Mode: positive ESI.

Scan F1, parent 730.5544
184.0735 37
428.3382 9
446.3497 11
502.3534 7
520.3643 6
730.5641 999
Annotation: Formula candidates: C44H76NO7+, score 0.36. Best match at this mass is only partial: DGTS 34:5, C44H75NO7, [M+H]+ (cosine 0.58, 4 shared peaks). RT 10.4 min.

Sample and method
Species: Taonia atomaria
Acquired on: LCMS q-Tof
Preparation in this study: Fronds dipped 5 s in methanol; UHPLC (Kinetex phenylhexyl) with Bruker QToF Impact II, positive ESI; XCMS processing.
Extract: methanol, 5 s dip
Material: algal surface extract
Study: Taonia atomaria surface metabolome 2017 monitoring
Tags: Seaweed, Taonia atomaria, Surface metabolome, Epibiosis, LCMS
Accession: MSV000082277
